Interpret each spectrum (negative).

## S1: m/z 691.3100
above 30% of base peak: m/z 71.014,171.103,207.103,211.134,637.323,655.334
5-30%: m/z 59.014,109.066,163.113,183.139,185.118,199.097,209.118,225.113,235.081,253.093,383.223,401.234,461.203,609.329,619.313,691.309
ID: Neutral losses: HCl to 655.334. By mass alone: 171.103 C9H15O3-, 163.113 C11H15O-, 109.066 C7H9O-, 71.014 C3H3O2-, 59.014 C2H3O2-. Collision energy 27.5.

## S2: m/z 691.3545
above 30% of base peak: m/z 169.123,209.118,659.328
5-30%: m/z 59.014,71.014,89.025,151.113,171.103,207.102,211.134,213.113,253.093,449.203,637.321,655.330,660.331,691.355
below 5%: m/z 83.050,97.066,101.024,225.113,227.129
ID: A weak lead: MGDG 24:3;O5, C33H56O15, [M-H]-. (p = 0.55). Collision energy 27.5.
Assigned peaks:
691.355: precursor
659.328: C32H51O14-
449.203: C20H33O11-
253.093: C9H17O8-
227.129: C12H19O4-
225.113: C12H17O4-
213.113: C11H17O4-
211.134: C12H19O3-
209.118: C12H17O3-
207.102: C12H15O3-
171.103: C9H15O3-
169.123: C10H17O2-
151.113: C10H15O-
101.024: C4H5O3-
97.066: C6H9O-
89.025: C3H5O3-
83.050: C5H7O-
71.014: C3H3O2-
59.014: C2H3O2-

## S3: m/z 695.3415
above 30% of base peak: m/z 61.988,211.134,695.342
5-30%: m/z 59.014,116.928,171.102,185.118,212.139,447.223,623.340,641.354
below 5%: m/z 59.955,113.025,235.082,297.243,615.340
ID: By mass alone: 59.014 C2H3O2-. Collision energy 27.5.

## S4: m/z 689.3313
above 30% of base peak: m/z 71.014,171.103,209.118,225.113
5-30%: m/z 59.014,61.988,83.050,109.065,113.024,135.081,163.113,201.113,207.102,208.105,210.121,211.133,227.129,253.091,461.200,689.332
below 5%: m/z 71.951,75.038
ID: By mass alone: 171.103 C9H15O3-, 163.113 C11H15O-, 113.024 C5H5O3-, 109.065 C7H9O-, 83.050 C5H7O-, 71.014 C3H3O2-, 59.014 C2H3O2-. Collision energy 27.5.

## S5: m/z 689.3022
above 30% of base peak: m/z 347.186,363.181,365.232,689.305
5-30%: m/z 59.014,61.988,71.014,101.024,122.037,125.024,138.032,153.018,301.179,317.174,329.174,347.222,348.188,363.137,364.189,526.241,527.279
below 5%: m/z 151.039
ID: Ion formula probably C32H49O16-. (p = 0.90). Collision energy 27.5.
Assigned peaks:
689.305: precursor
526.241: C26H38O11-•
365.232: C21H33O5-
364.189: C20H28O6-•
363.181: C20H27O6-
347.222: C21H31O4-
347.186: C20H27O5-
153.018: C7H5O4-
151.039: C8H7O3-
138.032: C7H6O3-•
125.024: C6H5O3-
101.024: C4H5O3-
71.014: C3H3O2-
59.014: C2H3O2-

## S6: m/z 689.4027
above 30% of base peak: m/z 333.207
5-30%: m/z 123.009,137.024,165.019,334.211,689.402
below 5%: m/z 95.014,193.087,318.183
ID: Ranked ion formulas (unconfirmed): C37H57N2O10-, score 0.21. Collision energy 27.5.

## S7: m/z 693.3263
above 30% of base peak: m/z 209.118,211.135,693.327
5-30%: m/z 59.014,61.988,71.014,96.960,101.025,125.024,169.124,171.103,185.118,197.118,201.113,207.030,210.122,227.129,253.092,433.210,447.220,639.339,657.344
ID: By mass alone: 171.103 C9H15O3-, 125.024 C6H5O3-, 101.025 C4H5O3-, 71.014 C3H3O2-, 59.014 C2H3O2-. Collision energy 27.5.

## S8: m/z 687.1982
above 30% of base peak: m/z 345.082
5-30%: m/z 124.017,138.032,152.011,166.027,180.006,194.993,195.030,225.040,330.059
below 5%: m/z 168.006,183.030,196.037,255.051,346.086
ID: Ranked ion formulas (unconfirmed): C26H39O21-, score 0.69. Assuming C26H39O21-: fragments: 345.082 C14H17O10-, 255.051 C11H11O7-, 225.040 C10H9O6-, 195.030 C9H7O5-, 183.030 C8H7O5-. Collision energy 27.5.

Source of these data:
Species named by the depositors: Ardisia japonica
MS platform: Q Exactive
Study: Reference metabolome of Ardisia japonica, several tissues, redundant spectra removed
